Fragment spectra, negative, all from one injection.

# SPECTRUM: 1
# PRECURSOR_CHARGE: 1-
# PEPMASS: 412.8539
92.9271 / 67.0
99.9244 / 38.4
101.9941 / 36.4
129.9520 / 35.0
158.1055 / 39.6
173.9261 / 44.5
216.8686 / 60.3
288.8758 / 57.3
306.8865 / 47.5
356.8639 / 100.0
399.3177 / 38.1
Likely inorganic or metal-containing ion. tR 1260 s. Collision energy 25.

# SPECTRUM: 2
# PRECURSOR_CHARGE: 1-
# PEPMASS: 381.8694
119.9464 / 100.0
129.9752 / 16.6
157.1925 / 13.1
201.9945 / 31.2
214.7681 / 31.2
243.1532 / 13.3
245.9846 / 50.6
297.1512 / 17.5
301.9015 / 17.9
Likely inorganic or metal-containing ion. tR 1244 s. Collision energy 25.

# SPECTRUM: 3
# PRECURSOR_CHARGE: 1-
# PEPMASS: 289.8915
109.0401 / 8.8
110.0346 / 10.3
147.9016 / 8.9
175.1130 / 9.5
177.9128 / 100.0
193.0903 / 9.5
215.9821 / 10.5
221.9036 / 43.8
Likely inorganic or metal-containing ion. tR 1259 s. Collision energy 25.

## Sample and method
Sample origin: Homo sapiens
Instrument: ABI Sciex 6600 TripleTOF
Sample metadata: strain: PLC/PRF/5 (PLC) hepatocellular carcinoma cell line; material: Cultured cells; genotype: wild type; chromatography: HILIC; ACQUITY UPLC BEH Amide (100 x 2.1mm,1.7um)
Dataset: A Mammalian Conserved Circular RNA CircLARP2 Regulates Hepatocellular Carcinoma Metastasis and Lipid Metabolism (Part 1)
